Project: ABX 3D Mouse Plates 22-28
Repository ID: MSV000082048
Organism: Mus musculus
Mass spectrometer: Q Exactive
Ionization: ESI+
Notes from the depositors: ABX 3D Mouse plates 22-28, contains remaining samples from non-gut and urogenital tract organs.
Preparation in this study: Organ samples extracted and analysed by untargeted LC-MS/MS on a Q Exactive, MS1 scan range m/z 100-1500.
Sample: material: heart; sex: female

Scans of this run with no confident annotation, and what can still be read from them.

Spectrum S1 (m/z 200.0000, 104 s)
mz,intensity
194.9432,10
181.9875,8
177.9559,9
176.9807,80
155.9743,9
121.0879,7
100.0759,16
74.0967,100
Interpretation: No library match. No confident formula.

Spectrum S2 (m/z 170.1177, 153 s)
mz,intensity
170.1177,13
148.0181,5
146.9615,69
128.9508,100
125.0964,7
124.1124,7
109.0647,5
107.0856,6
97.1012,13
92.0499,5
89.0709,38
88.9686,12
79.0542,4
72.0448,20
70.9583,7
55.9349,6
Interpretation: Composition C9H16NO2+; not identified further. Much of the strong signal is not assigned to this ion.

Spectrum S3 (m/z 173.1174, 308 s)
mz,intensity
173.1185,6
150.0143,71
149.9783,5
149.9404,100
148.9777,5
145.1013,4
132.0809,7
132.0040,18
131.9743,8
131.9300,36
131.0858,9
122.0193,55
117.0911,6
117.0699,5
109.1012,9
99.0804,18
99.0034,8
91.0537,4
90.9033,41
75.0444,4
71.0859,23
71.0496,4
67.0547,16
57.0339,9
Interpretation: Likely formula C9H16O3 ([M+H]+, ion C9H17O3+). Much of the strong signal is not assigned to this ion.

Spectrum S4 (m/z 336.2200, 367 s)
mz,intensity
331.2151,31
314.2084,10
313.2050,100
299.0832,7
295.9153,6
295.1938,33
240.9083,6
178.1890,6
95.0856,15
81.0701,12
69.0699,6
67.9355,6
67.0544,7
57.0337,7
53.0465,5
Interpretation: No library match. No confident formula. Fragments with one fitting formula: 95.0856 C7H11+, 81.0701 C6H9+, 69.0699 C5H9+, 67.0544 C5H7+, 57.0337 C3H5O+.

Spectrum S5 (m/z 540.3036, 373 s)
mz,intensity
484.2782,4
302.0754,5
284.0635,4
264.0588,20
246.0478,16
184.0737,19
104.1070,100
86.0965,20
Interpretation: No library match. No confident formula. Fragments with one fitting formula: 104.1070 C5H14NO+, 86.0965 C5H12N+.

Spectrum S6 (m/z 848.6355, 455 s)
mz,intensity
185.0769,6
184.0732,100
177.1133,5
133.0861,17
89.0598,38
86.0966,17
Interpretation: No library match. No confident formula. Fragments with one fitting formula: 133.0861 C6H13O3+, 89.0598 C4H9O2+, 86.0966 C5H12N+.

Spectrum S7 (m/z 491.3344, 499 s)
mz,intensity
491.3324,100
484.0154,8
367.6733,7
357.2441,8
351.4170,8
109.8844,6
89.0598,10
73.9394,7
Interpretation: Best ion formula, uncertain: C27H48NaO6+. Another ion of the same compound would help confirm this.

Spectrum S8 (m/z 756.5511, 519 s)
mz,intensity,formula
367.3204,15,C23H43O3+
184.0734,100,C5H15NO4P+
146.9819,5,
124.9999,4,C2H6O4P+
95.0857,4,C7H11+
86.0965,13,C5H12N+
83.0857,4,C6H11+
81.0701,6,C6H9+
69.0704,4,C5H9+
Interpretation: Likely formula C42H78NO8P ([M+H]+, ion C42H79NO8P+). Class: Glycerophospholipids.

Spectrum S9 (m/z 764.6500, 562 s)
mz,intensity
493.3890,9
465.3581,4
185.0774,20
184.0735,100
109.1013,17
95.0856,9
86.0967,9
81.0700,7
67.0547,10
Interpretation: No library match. No confident formula. Fragments with one fitting formula: 109.1013 C8H13+, 95.0856 C7H11+, 86.0967 C5H12N+, 81.0700 C6H9+, 67.0547 C5H7+.
